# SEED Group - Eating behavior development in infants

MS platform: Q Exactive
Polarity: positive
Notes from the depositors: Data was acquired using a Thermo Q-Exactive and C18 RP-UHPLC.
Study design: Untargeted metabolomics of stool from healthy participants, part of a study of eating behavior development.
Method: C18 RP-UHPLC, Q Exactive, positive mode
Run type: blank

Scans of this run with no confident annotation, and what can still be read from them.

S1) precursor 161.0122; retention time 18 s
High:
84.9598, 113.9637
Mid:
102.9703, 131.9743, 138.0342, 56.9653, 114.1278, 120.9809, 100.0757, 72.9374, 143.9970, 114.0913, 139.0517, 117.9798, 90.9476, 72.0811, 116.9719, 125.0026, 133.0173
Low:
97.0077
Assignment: No confident formula. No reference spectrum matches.

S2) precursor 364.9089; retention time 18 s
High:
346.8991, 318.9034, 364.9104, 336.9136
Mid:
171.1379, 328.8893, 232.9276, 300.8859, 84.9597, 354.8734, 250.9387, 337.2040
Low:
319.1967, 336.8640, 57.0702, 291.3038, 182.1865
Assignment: Likely inorganic or metal-containing ion. Confidence 0.80.

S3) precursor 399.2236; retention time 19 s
High:
89.0598 [C4H9O2+], 73.0287 [C3H5O2+], 133.0861 [C6H13O3+]
Mid:
57.0703 [C4H9+], 199.0733, 71.0859 [C5H11+], 85.1012 [C6H13+], 330.8543, 95.0856 [C7H11+], 380.8643, 101.0959 [C6H13O+], 197.0141, 81.0699 [C6H9+], 380.9076
Low:
111.0440 [C6H7O2+], 143.0105, 154.8684, 177.1117 [C8H17O4+], 330.8942, 129.0544 [C6H9O3+], 109.1014 [C8H13+], 101.0594 [C5H9O2+]
Assignment: C17H35O10+; most likely C17H34O10 as [M+H]+. No structure assigned. Confidence 0.89.
Candidates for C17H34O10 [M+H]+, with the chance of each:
O=COCCOCCOCCOCCOCCOCCOCCOCCO (in silico): 0.17
O=C(O)CCOCCOCCOCCOCCOCCOCCOCCO: 0.15
not listed: 0.68

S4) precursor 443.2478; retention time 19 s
High:
73.0287 [C3H5O2+], 89.0597 [C4H9O2+], 133.0858 [C6H13O3+]
Mid:
203.1798 [C15H23+], 396.8333, 147.1159 [C11H15+], 177.1125 [C8H17O4+], 119.0848 [C9H11+], 370.0537
Low:
298.9129, 388.7681, 174.8733, 312.3698, 127.0870
Assignment: C19H39O11+; most likely C19H38O11 as [M+H]+. No structure assigned. Confidence 0.75.
Candidates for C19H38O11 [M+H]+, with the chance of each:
O=COCCOCCOCCOCCOCCOCCOCCOCCOCCO (in silico): 0.17
O=C(O)CCOCCOCCOCCOCCOCCOCCOCCOCCO: 0.05
not listed: 0.78

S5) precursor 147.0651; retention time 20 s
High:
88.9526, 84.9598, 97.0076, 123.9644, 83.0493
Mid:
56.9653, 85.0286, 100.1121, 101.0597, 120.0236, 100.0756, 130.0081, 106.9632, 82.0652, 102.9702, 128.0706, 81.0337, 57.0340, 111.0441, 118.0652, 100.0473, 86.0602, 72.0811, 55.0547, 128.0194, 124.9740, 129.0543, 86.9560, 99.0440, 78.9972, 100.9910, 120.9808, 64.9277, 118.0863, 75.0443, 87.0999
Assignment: C6H11O4+; most likely C6H10O4 as [M+H]+. No structure assigned. Much of the strong signal is not assigned to this ion.

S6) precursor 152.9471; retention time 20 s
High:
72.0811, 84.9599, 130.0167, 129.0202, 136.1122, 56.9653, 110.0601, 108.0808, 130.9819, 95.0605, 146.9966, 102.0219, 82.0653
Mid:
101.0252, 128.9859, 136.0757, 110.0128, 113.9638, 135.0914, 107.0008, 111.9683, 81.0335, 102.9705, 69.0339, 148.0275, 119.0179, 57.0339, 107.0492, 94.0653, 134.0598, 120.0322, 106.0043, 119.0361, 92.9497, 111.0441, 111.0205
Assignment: No confident formula. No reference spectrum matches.

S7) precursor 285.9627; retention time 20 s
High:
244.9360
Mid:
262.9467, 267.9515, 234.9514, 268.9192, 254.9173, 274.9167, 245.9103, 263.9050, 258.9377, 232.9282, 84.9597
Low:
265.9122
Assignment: Likely inorganic or metal-containing ion. Confidence 0.80.

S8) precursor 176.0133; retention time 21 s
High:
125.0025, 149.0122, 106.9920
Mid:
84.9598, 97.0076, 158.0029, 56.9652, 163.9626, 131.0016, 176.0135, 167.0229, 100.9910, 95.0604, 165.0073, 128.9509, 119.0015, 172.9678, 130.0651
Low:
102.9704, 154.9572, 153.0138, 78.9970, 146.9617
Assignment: Reads as calcium adduct ion (CaC6H6N3O+). Confidence 0.83.

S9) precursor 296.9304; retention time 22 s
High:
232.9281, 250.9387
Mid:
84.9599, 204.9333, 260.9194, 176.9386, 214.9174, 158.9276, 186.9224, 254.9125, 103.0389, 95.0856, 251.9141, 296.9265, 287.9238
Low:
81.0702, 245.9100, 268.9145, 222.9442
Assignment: Likely inorganic or metal-containing ion. Confidence 0.80.

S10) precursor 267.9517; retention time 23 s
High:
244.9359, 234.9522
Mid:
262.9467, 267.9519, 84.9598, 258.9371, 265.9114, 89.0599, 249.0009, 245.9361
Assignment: Likely inorganic or metal-containing ion. Confidence 0.80.

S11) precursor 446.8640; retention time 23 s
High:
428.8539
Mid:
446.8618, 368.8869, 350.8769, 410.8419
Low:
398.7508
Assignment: Likely inorganic or metal-containing ion. Confidence 0.80.

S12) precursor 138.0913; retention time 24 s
High:
138.0915 [C8H12NO+ precursor], 121.0648 [C8H9O+ (loss of NH3)], 56.9653
Mid:
84.9598, 93.0700 [C7H9+ (loss of CH3NO)], 82.0653 [C5H8N+ (loss of C3H4O)], 128.9509, 110.0600 [C6H8NO+ (loss of C2H4)], 126.0436, 95.0492 [C6H7O+ (loss of C2H5N)], 55.9349, 67.0546 [C5H7+ (loss of C3H5NO)], 120.0442, 110.0963 [C7H12N+ (loss of CO)], 83.0493 [C5H7O+ (loss of C3H5N)], 96.0807 [C6H10N+ (loss of C2H2O)], 122.0680, 97.9913, 104.0306
Low:
91.0541 [C7H7+ (loss of CH5NO)], 116.0017, 113.0359, 123.0677, 102.9703, 128.0193
Assignment: C8H12NO+; most likely C8H11NO as [M+H]+. No structure assigned. Confidence 0.75.
Candidates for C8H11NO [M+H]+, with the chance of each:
Tyramine, NCCc1ccc(O)cc1: 0.05
4-(1-Aminoethyl)phenol, CC(N)c1ccc(O)cc1: 0.05
4-Methoxybenzylamine, COc1ccc(CN)cc1: 0.04
not listed: 0.86

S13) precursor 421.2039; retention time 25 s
High:
421.2020 [C17H34NaO10+ precursor], 227.2005 [C14H27O2+]
Mid:
380.9037
Low:
370.8436
Assignment: C17H34NaO10+; most likely C17H34O10 as [M+Na]+. No structure assigned. This ion alone may not settle the call. Confidence 0.86.

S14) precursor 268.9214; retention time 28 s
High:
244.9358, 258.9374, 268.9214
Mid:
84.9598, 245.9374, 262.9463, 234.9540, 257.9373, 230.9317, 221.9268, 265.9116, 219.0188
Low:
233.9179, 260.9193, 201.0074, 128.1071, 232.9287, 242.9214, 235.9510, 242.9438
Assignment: Likely inorganic or metal-containing ion. Confidence 0.80.

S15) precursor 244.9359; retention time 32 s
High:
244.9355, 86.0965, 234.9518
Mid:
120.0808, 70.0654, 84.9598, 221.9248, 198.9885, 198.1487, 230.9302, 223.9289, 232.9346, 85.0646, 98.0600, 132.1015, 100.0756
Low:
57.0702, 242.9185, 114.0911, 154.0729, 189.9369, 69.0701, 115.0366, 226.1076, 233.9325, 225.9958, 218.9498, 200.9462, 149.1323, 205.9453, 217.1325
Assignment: Likely inorganic or metal-containing ion. A better scan would help confirm this. Confidence 0.78.

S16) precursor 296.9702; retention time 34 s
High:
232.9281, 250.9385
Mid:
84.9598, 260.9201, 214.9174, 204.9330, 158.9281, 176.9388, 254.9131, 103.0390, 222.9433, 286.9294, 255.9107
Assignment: Likely inorganic or metal-containing ion. Confidence 0.80.
